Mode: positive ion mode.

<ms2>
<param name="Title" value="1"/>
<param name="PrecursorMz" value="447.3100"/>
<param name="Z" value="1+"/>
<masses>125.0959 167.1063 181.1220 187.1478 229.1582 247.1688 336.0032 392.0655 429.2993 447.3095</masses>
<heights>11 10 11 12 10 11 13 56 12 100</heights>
<ann>"C8H13O+" "C10H15O2+" "C11H17O2+" "C14H19+" "C16H21O+" "C16H23O2+" "" "" "C27H41O4+" "C27H43O5+ precursor"</ann>
</ms2>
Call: Composition C27H43O5+; not identified further. Likely class: Steroids and steroid derivatives. (p = 0.98). RT = 4.8 min

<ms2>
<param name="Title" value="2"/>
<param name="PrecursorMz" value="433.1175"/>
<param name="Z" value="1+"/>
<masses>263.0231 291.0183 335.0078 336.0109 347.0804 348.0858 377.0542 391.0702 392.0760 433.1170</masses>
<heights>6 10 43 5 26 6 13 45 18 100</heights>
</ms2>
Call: Losses from the precursor: C3H6 to 391.0702, C4H8 to 377.0542. Candidate ion formulas, none certain: C27H17N2O4+, score 0.78; C19H21N4O6S+, score 0.09. If right, neutral C27H16N2O4, [M+H]+. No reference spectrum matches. RT = 4.8 min

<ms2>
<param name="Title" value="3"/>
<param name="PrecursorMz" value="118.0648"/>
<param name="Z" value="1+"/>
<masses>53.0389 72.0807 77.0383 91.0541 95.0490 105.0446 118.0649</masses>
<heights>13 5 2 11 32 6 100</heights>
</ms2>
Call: Ion formula probably C8H8N+. RT = 4.9 min

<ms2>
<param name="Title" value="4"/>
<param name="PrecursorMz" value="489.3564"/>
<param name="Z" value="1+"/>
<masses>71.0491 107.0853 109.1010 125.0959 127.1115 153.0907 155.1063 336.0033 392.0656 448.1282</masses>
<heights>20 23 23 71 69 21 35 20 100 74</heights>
<ann>"C4H7O+" "C8H11+" "C8H13+" "C8H13O+" "C8H15O+" "C9H13O2+" "C9H15O2+" "" "" ""</ann>
</ms2>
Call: Composition C30H49O5+; not identified further. (p = 0.99). RT = 4.9 min

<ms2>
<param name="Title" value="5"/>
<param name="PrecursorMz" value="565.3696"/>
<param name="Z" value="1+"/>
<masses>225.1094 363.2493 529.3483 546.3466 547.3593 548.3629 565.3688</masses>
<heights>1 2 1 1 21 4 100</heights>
<ann>"C10H18NaO4+" "C20H36NaO4+" "" "" "C30H52NaO7+" "" "C30H54NaO8+ precursor"</ann>
</ms2>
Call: Ion C30H54NaO8+, likely [M+Na]+ of C30H54O8; structure open. Likely class: Prenol lipids. (p = 0.86). RT = 5.0 min

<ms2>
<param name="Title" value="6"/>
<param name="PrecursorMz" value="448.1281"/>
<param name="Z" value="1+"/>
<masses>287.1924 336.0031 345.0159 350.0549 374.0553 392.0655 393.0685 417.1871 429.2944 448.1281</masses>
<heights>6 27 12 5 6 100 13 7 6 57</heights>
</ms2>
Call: Reads as metal adduct ion. (p = 0.50). RT = 5.0 min

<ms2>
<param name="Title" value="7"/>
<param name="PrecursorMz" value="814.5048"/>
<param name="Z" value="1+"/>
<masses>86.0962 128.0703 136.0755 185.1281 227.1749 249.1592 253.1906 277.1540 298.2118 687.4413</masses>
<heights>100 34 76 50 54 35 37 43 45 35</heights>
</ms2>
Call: Fragments with one fitting formula: 136.0755 C8H10NO+, 128.0703 C6H10NO2+, 86.0962 C5H12N+. Formula: undetermined. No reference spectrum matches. RT = 5.1 min

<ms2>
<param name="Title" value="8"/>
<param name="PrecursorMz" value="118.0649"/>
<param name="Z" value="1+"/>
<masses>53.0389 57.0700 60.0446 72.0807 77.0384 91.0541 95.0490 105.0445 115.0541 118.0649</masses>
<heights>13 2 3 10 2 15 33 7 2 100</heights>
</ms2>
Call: Composition C8H8N+; not identified further. A better scan would help confirm this. RT = 5.1 min

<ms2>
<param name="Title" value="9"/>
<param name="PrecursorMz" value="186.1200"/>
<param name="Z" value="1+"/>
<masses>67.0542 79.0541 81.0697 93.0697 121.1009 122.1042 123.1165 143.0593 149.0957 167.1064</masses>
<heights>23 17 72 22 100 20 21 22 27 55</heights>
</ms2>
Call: Ion C10H17O3+, likely [M+H]+ of C10H16O3; structure open. The selected precursor is its M+1 isotope peak. (p = 0.88). RT = 5.1 min

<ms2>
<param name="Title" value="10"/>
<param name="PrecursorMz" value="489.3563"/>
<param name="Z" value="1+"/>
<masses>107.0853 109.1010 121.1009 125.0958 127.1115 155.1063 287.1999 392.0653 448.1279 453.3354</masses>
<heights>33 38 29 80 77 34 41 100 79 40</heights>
<ann>"C8H11+" "C8H13+" "" "C8H13O+" "C8H15O+" "C9H15O2+" "C19H27O2+" "" "" "C30H45O3+"</ann>
</ms2>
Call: Composition C30H49O5+; not identified further. (p = 0.99). RT = 5.2 min

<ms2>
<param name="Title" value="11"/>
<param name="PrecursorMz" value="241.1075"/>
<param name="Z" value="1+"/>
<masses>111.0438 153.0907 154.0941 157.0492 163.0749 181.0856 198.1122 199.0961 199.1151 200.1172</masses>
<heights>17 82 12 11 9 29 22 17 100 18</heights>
<ann>"C6H7O2+" "C9H13O2+" "" "C7H9O4+" "C10H11O2+" "C10H13O3+" "" "C10H15O4+" "" ""</ann>
</ms2>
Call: Ion C12H17O5+, likely [M+H]+ of C12H16O5; structure open. (p = 0.89). RT = 5.2 min

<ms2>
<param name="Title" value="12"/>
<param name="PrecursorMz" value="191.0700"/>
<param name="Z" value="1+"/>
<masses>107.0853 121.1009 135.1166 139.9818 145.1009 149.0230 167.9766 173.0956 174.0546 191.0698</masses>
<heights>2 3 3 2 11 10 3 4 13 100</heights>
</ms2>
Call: Composition C11H11O3+; not identified further. May be an in-source fragment. RT = 5.2 min

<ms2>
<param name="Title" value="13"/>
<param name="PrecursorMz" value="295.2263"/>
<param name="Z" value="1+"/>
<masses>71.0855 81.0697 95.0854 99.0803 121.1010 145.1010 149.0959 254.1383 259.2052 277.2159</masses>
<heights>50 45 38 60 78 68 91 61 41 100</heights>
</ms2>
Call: Losses from the precursor: H2O to 277.2159, 2 H2O to 259.2052. Fragments with one fitting formula: 149.0959 C10H13O+, 99.0803 C6H11O+, 95.0854 C7H11+, 81.0697 C6H9+, 71.0855 C5H11+. Formula: undetermined. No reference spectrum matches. RT = 5.2 min

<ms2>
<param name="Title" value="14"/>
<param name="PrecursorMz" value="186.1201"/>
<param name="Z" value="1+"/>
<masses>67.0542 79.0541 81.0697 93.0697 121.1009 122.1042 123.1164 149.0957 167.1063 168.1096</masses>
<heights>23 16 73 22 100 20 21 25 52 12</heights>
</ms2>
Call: Ion C10H17O3+, likely [M+H]+ of C10H16O3; structure open. The selected precursor is its M+1 isotope peak. (p = 0.88). RT = 5.3 min

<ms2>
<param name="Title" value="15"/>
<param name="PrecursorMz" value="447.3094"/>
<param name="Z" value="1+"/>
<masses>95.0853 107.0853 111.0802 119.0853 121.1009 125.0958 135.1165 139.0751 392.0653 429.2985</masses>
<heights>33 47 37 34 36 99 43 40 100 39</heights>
<ann>"C7H11+" "C8H11+" "C7H11O+" "C9H11+" "" "C8H13O+" "C10H15+" "C8H11O2+" "" "C27H41O4+"</ann>
</ms2>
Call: Ion formula probably C27H43O5+. (p = 0.86). RT = 5.3 min

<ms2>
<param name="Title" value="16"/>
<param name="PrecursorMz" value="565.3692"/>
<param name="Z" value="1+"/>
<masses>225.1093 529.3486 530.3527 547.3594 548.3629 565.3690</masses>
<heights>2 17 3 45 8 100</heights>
<ann>"C10H18NaO4+" "" "" "C30H52NaO7+" "" "C30H54NaO8+ precursor"</ann>
</ms2>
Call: Ion C30H54NaO8+, likely [M+Na]+ of C30H54O8; structure open. (p = 0.85). RT = 5.3 min

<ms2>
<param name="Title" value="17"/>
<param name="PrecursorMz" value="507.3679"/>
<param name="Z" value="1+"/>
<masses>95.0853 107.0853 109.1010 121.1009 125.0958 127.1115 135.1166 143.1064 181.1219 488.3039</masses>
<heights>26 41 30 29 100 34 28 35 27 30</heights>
<ann>"C7H11+" "C8H11+" "C8H13+" "" "C8H13O+" "C8H15O+" "C10H15+" "C8H15O2+" "C11H17O2+" ""</ann>
</ms2>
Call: Ion C30H51O6+, likely [M+H]+ of C30H50O6; structure open. (p = 0.76). RT = 5.4 min

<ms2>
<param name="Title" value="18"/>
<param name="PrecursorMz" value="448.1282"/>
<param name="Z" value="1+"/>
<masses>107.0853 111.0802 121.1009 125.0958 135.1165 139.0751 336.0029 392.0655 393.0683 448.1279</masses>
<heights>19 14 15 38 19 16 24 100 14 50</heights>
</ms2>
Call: Losses from the precursor: C4H8 to 392.0655. Fragments with one fitting formula: 139.0751 C8H11O2+, 135.1165 C10H15+, 125.0958 C8H13O+, 111.0802 C7H11O+, 107.0853 C8H11+. Candidate ion formulas, none certain: C27H18N3O4+, score 0.42. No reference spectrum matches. RT = 5.4 min

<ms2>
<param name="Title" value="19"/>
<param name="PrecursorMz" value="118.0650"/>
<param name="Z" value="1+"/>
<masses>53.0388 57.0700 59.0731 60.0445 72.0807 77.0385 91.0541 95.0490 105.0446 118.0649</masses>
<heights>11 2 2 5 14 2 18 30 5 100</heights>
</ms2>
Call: Composition C8H8N+; not identified further. A better scan would help confirm this. RT = 5.5 min

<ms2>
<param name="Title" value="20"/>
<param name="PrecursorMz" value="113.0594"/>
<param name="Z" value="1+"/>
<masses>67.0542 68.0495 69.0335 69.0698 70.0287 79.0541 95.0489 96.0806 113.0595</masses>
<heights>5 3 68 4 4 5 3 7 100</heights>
<ann>"C5H7+" "" "C4H5O+" "C5H9+" "" "" "C6H7O+" "" "C6H9O2+ precursor"</ann>
</ms2>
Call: [M+H-H2O]+ of C6H10O3; best candidate, uncertain: (Hydroxyethyl)methacrylate, C=C(C)C(=O)OCCO. (p = 0.67). RT = 5.5 min.
Chance of each structure for C6H10O3 [M+H-H2O]+: (Hydroxyethyl)methacrylate, C=C(C)C(=O)OCCO, p=0.67; none of these, p=0.33

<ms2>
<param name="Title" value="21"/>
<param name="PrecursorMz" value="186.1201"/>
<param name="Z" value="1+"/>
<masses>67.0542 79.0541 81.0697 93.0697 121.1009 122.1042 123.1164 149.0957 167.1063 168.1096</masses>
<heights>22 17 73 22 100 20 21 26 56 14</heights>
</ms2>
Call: Ion C10H17O3+, likely [M+H]+ of C10H16O3; structure open. The selected precursor is its M+1 isotope peak. (p = 0.88). RT = 5.5 min

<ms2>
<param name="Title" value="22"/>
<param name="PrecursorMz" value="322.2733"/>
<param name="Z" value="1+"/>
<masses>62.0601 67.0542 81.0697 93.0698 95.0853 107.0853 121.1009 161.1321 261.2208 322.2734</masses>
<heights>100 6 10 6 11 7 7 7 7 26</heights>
<ann>"C2H8NO+" "C5H7+" "C6H9+" "C7H9+" "C7H11+" "C8H11+" "" "C12H17+" "C18H29O+" "C20H36NO2+ precursor"</ann>
</ms2>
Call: Tentatively the lipid NAE 18:3 (C20H35NO2, [M+H]+). (p = 0.97). RT = 5.6 min

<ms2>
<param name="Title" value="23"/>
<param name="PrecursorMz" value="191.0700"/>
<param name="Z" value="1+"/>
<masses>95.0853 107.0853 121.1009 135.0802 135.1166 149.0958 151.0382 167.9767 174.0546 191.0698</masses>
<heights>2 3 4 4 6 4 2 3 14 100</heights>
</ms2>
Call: Composition C11H11O3+; not identified further. May be an in-source fragment. RT = 5.6 min

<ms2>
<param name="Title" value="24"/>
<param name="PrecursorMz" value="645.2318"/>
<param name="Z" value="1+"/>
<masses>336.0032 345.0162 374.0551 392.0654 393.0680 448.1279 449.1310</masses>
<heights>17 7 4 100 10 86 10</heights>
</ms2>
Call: Ion formula probably C33H39O13+. The selected precursor is its M+2 isotope peak. RT = 5.6 min

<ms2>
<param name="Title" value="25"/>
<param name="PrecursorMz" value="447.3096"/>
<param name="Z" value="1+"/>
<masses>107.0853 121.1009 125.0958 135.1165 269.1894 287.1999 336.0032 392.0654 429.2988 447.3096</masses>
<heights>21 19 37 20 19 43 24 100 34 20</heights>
<ann>"C8H11+" "" "C8H13O+" "C10H15+" "C19H25O+" "C19H27O2+" "" "" "C27H41O4+" "C27H43O5+ precursor"</ann>
</ms2>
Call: Ion C27H43O5+, likely [M+H]+ of C27H42O5; structure open. (p = 0.71). RT = 5.6 min

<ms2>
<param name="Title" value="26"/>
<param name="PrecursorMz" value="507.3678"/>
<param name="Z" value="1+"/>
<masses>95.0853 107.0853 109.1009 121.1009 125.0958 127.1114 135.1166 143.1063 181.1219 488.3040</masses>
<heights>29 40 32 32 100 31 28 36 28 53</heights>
<ann>"C7H11+" "C8H11+" "C8H13+" "" "C8H13O+" "C8H15O+" "C10H15+" "C8H15O2+" "C11H17O2+" ""</ann>
</ms2>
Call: Ion C30H51O6+, likely [M+H]+ of C30H50O6; structure open. (p = 0.75). RT = 5.6 min

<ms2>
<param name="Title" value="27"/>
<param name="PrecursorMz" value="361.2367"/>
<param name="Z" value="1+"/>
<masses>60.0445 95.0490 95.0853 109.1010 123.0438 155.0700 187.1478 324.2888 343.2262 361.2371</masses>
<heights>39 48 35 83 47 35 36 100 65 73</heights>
<ann>"" "C6H7O+" "C7H11+" "C8H13+" "C7H7O2+" "C8H11O3+" "C14H19+" "" "C22H31O3+" "C22H33O4+ precursor"</ann>
</ms2>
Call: Composition C22H33O4+; not identified further. Likely class: Prenol lipids. (p = 1.00). RT = 5.6 min

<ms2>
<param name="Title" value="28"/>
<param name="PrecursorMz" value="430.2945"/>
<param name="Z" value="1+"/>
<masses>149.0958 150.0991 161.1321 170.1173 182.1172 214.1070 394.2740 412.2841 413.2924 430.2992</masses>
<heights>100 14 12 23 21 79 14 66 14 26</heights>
<ann>"C10H13O+" "" "C12H17+" "C9H16NO2+ (piece *c1c(O)c(C(C)CC)n(C)c1O)" "C10H16NO2+" "C10H16NO4+" "C26H36NO2+" "C26H38NO3+" "C26H39NO3+•" "C26H40NO4+ precursor"</ann>
</ms2>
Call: [M+H]+ of C26H39NO4, probably CCC(C)c1c(O)c(C(=O)C2C3C(C)CC(C)CC3C=CC2C2(C)OC2C)c(O)n1C. (p = 0.76). RT = 5.6 min.
Chance of each structure for C26H39NO4 [M+H]+: CCC(C)c1c(O)c(C(=O)C2C3C(C)CC(C)CC3C=CC2C2(C)OC2C)c(O)n1C, p=0.76; CC1=CC2CC(C)CC(C)C2C(C(=O)C2=C(O)C(C(C)C)N(C)C2=O)C1C1(C)OC1C, p=0.08; CC(C)CC1C(=O)C(=C(O)C2C3C(C)CC(C)CC3C=CC2C2(C)OC2C)C(=O)N1C, p=0.04; Trichobotrysin A, CCC(C)C1C(=O)C(=C(O)C2C3C(C)CCCC3C=C(C)C2C2(C)OC2C)C(=O)N1C, p=0.04; none of these, p=0.08

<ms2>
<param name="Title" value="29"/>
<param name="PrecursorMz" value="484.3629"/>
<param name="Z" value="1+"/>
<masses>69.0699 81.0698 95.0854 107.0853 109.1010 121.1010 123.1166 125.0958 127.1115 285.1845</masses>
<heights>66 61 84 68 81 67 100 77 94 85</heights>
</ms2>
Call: Fragments with one fitting formula: 127.1115 C8H15O+, 125.0958 C8H13O+, 123.1166 C9H15+, 109.1010 C8H13+, 107.0853 C8H11+, 95.0854 C7H11+, 81.0698 C6H9+, 69.0699 C5H9+. Candidate ion formulas, none certain: C27H50NO6+, score 0.38. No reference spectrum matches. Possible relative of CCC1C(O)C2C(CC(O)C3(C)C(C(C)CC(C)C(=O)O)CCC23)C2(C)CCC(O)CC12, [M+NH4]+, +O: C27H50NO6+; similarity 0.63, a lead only. RT = 5.6 min

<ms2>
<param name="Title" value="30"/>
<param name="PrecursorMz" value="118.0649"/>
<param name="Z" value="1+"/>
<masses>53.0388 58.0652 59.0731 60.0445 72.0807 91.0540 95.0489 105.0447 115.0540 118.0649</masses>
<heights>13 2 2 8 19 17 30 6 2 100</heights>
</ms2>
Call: Ion formula probably C8H8N+. RT = 5.6 min

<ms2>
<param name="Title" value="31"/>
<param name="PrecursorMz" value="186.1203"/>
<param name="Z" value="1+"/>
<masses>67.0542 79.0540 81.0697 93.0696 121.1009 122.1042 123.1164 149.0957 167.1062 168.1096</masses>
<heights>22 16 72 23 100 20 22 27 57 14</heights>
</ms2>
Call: Ion C10H17O3+, likely [M+H]+ of C10H16O3; structure open. The selected precursor is its M+1 isotope peak. (p = 0.88). RT = 5.7 min

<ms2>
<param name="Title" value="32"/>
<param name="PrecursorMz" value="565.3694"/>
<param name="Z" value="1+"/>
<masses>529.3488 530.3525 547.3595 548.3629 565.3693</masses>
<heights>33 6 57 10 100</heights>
<ann>"" "" "C30H52NaO7+" "" "C30H54NaO8+ precursor"</ann>
</ms2>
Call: Ion C30H54NaO8+, likely [M+Na]+ of C30H54O8; structure open. (p = 0.85). RT = 5.7 min

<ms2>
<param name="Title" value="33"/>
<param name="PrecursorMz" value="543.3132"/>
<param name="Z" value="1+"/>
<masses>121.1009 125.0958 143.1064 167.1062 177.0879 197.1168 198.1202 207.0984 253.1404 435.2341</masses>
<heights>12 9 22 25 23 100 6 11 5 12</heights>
<ann>"" "C8H13O+" "C8H15O2+" "C10H15O2+" "C9H14NaO2+" "C11H17O3+" "" "C10H16NaO3+" "C12H22NaO4+" ""</ann>
</ms2>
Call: Ion formula probably C26H48NaO10+. The call may need more than this one scan. (p = 0.63). RT = 5.7 min

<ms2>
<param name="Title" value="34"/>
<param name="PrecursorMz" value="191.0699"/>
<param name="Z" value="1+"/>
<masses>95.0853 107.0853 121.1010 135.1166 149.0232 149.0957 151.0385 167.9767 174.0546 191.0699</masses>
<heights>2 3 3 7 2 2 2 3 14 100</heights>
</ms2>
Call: Ion formula probably C11H11O3+. A better scan would help confirm this. RT = 5.7 min

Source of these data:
Sample origin: Alternaria
Instrument: Q Exactive
Preparation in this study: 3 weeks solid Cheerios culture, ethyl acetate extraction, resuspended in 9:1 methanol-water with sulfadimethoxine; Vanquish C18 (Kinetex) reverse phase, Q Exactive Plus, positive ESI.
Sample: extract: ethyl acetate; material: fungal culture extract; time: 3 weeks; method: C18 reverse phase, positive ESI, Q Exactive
Dataset: Chemical and Genetic Fungal Diversity
